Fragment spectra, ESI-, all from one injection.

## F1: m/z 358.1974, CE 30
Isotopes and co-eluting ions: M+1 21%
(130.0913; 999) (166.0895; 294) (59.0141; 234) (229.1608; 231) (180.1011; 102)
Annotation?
Composition C16H28N3O6-; not identified further. This scan alone may not settle the call. Much of the strong signal is not assigned to this ion. Eluted at 323 s.

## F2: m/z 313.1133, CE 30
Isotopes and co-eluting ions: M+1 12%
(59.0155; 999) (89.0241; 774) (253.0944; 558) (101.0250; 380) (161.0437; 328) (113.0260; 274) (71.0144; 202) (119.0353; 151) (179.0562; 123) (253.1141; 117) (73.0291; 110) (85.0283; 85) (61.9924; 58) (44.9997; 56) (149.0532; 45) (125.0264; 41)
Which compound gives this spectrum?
Ion formula probably C11H21O10-. Another ion of the same compound would help confirm this. Eluted at 310 s.

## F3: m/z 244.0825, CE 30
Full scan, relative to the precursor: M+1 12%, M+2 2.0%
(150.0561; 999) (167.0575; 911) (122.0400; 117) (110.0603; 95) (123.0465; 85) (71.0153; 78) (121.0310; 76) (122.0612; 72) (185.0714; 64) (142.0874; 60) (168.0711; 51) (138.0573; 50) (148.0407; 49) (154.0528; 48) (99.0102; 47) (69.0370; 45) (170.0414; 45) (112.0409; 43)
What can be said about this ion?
Small ions: 142.0874 C7H12NO2-, 122.0612 C7H8NO-. Eluted at 317 s.

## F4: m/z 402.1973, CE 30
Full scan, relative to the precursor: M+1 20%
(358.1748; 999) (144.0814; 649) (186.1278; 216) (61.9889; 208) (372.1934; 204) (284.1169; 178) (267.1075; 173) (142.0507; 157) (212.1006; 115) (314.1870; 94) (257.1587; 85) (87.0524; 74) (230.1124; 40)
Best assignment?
Small ions: 144.0814 C10H10N-, 142.0507 C6H8NO3-. Eluted at 316 s.

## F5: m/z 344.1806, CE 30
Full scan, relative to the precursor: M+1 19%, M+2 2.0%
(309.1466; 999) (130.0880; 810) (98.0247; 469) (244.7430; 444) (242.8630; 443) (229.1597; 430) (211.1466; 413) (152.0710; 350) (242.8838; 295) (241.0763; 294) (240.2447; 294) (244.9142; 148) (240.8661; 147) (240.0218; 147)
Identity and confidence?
Composition C15H26N3O6-; not identified further. This scan alone may not settle the call. Eluted at 315 s.

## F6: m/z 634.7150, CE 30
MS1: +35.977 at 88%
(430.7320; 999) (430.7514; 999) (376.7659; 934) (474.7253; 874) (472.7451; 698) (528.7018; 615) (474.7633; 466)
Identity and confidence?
Likely inorganic or metal-containing ion. This scan alone may not settle the call. Eluted at 323 s.

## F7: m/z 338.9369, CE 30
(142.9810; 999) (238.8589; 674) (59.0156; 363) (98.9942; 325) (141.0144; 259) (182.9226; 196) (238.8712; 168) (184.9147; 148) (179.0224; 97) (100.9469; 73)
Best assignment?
Likely inorganic or metal-containing ion. The spectrum may be mixed. Eluted at 325 s.

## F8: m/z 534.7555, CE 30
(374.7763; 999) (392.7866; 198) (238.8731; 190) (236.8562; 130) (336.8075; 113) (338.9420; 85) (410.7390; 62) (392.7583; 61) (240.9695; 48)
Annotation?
Likely inorganic or metal-containing ion. Eluted at 323 s.

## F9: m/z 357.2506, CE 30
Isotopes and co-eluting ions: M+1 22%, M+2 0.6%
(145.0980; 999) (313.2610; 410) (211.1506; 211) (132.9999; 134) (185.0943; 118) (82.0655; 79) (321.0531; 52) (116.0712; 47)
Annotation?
[M-H]- of C17H34N4O4; a weak lead is leucylvalyllysine, CC(C)CC(N)C(=O)NC(C(=O)NC(CCCCN)C(=O)O)C(C)C or something close to it. Eluted at 313 s.
Structure candidates for C17H34N4O4 [M-H]-, most likely first: VLK, CC(C)CC(NC(=O)C(N)C(C)C)C(=O)NC(CCCCN)C(=O)O (0.30); leucylvalyllysine, CC(C)CC(N)C(=O)NC(C(=O)NC(CCCCN)C(=O)O)C(C)C (0.12); valylisoleucyllysine, CCC(C)C(NC(=O)C(N)C(C)C)C(=O)NC(CCCCN)C(=O)O (0.03); none of these (0.55)
Peaks: 313.2610 = C16H33N4O2- (CO2 lost); 145.0980 = C6H13N2O2-; 116.0712 = C5H10NO2-; 82.0655 = C5H8N-

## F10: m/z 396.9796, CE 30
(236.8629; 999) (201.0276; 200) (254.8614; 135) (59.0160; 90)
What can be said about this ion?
Likely inorganic or metal-containing ion. The spectrum may be mixed. Eluted at 324 s.

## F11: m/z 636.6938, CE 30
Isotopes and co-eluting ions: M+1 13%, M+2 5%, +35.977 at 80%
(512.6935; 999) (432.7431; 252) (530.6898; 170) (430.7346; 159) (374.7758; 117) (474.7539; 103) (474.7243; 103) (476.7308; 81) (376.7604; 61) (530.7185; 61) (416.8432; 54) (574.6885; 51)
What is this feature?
Likely inorganic or metal-containing ion. Eluted at 324 s.

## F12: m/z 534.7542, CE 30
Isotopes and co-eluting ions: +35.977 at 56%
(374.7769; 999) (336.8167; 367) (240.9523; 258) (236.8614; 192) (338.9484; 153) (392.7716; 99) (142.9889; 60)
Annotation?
Likely inorganic or metal-containing ion. Eluted at 323 s.

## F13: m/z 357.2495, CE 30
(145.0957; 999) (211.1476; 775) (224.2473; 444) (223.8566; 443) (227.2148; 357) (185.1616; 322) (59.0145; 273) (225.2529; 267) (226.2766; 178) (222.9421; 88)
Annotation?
Ion formula probably C17H33N4O4-. This scan alone may not settle the call. Eluted at 317 s.

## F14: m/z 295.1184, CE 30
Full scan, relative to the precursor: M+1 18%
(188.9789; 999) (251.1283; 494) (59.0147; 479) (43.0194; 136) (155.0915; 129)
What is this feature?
Ion formula probably C15H19O6-. Much of the strong signal is not assigned to this ion. Eluted at 310 s.

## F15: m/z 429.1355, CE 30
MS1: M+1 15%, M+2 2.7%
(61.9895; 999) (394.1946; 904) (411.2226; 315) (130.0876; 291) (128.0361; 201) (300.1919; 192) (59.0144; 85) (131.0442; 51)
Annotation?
Small ions: 130.0876 C6H12NO2-, 128.0361 C5H6NO3-, 59.0144 C2H3O2-. Eluted at 316 s.

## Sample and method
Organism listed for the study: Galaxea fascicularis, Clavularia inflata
Mass spectrometer: ABI Sciex 6600 TripleTOF
Preparation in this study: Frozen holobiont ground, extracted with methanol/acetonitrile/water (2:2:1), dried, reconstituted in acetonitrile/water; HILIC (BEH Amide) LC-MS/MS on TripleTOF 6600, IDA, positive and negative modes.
Sample metadata: material: whole coral holobiont; time: 72 h; treatment: control (27 °C); method: HILIC, negative mode
Project: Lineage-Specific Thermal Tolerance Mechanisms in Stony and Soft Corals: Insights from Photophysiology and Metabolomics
